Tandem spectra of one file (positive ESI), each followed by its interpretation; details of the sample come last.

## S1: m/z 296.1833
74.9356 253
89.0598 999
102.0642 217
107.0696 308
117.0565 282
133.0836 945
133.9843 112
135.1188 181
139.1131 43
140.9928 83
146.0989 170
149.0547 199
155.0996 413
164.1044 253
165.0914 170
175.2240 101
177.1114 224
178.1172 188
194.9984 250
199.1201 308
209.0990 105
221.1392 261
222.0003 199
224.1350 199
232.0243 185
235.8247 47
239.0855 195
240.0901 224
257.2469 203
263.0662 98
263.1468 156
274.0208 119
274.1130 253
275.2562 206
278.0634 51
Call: By mass alone: 107.0696 C4H11O3+, 89.0598 C4H9O2+. Retention 3.0 min.

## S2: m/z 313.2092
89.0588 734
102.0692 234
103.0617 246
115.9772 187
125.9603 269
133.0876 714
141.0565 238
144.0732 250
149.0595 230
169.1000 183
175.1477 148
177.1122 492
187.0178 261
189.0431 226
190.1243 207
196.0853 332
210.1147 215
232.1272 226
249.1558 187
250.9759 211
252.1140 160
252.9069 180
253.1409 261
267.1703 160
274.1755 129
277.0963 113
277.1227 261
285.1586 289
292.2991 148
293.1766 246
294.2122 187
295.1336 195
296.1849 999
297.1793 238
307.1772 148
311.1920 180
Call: Formula candidates: C14H30N2NaO4+, score 0.16. By mass alone: 89.0588 C4H9O2+. Retention 3.0 min.

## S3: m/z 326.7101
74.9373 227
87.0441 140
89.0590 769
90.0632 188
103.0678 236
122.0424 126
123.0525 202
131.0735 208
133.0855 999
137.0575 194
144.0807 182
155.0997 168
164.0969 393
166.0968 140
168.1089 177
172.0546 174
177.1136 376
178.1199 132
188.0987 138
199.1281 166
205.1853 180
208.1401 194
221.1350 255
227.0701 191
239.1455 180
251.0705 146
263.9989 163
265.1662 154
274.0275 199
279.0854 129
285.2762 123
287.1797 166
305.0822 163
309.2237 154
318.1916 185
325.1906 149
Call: By mass alone: 89.0590 C4H9O2+, 87.0441 C4H7O2+. Retention 3.1 min.

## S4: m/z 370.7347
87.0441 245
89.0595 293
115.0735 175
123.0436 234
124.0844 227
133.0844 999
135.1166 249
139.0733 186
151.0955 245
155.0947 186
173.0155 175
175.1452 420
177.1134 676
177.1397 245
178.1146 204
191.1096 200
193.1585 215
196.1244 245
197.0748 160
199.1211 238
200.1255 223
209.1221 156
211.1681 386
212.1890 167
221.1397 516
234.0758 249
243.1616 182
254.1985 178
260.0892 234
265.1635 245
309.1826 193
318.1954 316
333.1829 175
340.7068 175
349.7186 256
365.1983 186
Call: By mass alone: 135.1166 C10H15+, 89.0595 C4H9O2+, 87.0441 C4H7O2+. Retention 3.2 min.

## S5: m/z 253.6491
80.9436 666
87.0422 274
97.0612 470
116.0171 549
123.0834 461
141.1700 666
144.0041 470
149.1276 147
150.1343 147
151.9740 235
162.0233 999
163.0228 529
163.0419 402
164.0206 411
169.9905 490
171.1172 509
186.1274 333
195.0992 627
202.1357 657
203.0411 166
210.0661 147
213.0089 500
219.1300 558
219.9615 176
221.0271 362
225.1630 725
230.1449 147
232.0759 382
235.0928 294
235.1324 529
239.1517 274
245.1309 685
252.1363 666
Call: No annotation. Retention 3.3 min.

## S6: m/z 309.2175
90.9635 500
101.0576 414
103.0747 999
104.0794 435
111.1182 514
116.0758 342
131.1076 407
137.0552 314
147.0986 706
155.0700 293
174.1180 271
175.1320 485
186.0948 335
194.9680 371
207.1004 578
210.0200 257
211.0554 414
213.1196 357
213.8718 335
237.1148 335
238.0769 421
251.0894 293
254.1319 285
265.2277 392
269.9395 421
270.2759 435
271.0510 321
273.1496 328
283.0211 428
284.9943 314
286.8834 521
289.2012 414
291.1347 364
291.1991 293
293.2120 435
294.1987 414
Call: Tentative composition C15H30N2NaO3+. Another ion of the same compound would help confirm this. Much of the strong signal is not assigned to this ion. Retention 3.4 min.

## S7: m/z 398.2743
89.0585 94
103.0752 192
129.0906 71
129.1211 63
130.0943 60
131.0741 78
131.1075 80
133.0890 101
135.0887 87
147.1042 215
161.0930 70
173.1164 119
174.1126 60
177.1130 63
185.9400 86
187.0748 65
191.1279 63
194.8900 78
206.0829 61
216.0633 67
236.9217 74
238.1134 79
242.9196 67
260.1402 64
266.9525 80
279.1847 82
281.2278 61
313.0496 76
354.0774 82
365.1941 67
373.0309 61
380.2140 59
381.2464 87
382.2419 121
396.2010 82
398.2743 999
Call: Formula candidates: C18H40NO8+, score 0.30. Neutral losses: NH3 to 381.2464. By mass alone: 131.1075 C7H15O2+, 89.0585 C4H9O2+. Retention 3.6 min.

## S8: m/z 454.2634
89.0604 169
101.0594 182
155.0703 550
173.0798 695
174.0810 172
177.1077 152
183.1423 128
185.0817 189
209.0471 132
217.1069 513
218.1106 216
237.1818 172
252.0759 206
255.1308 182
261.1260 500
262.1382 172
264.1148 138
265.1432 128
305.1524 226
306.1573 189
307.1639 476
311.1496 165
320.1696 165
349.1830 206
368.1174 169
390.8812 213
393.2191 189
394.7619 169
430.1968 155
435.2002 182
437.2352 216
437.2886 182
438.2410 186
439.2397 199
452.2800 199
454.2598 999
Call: Neutral losses: NH3 to 437.2352. By mass alone: 89.0604 C4H9O2+. Retention 3.6 min.

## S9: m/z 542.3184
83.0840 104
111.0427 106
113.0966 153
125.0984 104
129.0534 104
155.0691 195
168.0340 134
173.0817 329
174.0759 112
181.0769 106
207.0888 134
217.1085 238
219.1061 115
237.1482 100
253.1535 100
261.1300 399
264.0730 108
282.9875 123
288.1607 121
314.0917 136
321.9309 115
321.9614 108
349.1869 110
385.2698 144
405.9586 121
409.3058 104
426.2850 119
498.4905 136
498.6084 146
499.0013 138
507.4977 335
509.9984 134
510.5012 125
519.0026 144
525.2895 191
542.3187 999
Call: Neutral losses: NH3 to 525.2895. By mass alone: 83.0840 C6H11+. Retention 3.8 min.

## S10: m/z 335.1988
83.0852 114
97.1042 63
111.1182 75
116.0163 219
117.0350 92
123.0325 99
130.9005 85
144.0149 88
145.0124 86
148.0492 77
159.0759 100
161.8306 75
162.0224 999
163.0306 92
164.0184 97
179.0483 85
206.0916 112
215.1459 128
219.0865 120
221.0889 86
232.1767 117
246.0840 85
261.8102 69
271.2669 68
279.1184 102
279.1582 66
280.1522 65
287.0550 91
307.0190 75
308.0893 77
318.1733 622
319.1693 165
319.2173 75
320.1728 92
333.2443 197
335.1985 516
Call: Formula candidates: C15H31N2O4S+, score 0.47. Neutral losses: NH3 to 318.1733. By mass alone: 111.1182 C8H15+, 83.0852 C6H11+. Retention 3.8 min.

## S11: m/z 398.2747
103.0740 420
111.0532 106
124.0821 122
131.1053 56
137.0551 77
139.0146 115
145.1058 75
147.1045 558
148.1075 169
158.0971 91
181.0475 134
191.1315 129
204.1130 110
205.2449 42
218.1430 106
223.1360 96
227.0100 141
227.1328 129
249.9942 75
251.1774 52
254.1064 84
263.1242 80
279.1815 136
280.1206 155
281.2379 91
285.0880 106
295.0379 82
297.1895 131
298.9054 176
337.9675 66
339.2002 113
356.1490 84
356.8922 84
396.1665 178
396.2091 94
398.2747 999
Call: Neutral losses: C3H9N to 339.2002. By mass alone: 158.0971 C11H12N+. Retention 4.0 min.

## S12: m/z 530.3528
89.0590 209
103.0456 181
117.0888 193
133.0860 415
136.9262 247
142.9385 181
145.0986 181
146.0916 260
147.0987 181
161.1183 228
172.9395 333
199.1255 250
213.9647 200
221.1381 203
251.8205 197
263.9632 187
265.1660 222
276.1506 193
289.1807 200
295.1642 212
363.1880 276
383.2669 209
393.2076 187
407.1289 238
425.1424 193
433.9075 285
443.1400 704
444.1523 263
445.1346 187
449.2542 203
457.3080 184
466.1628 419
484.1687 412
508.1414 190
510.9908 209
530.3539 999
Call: By mass alone: 89.0590 C4H9O2+. Retention 4.1 min.

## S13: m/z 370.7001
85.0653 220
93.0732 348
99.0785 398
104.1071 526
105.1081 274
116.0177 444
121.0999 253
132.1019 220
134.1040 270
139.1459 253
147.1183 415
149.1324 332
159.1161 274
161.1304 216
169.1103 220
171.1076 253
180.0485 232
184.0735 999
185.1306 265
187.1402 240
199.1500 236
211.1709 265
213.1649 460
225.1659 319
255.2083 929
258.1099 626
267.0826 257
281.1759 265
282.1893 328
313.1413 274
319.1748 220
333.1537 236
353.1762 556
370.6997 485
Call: By mass alone: 149.1324 C11H17+, 104.1071 C5H14NO+. Retention 4.2 min.

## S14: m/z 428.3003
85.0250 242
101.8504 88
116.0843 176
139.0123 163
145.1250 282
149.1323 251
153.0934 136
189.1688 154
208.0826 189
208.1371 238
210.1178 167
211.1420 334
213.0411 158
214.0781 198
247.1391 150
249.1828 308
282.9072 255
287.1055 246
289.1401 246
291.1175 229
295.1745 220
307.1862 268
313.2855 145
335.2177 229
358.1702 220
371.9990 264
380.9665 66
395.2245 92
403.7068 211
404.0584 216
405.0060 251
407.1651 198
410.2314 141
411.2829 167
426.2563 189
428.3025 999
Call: By mass alone: 149.1323 C11H17+, 139.0123 C5H3N2O3+. Retention 4.3 min.

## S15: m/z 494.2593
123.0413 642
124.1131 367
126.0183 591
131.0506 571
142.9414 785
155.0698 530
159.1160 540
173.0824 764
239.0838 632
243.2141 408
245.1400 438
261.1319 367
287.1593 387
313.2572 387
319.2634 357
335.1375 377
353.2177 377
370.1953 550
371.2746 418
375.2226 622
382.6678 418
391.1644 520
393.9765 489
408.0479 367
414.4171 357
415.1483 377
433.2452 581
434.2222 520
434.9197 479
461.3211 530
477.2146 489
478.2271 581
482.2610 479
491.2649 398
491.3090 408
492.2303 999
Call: By mass alone: 126.0183 C5H4NO3+, 124.1131 C8H14N+. Retention 4.3 min.

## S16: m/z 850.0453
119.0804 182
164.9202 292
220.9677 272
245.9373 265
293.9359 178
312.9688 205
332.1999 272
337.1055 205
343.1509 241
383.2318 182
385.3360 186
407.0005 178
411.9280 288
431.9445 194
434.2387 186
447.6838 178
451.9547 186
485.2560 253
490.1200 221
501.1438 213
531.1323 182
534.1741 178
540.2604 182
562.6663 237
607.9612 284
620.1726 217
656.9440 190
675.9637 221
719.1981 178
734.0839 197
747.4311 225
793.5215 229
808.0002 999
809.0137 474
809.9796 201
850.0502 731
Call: Neutral losses: C3H6 to 808.0002. By mass alone: 119.0804 C4H11N2O2+. Retention 4.4 min.

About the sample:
Sample origin: Homo sapiens
Mass spectrometer: maXis
This injection: treatment: common beauty products applied; method: C18 positive ESI, maXis Q-TOF; material: skin swab, Armpit; clinical group: healthy; time: week 6
Project: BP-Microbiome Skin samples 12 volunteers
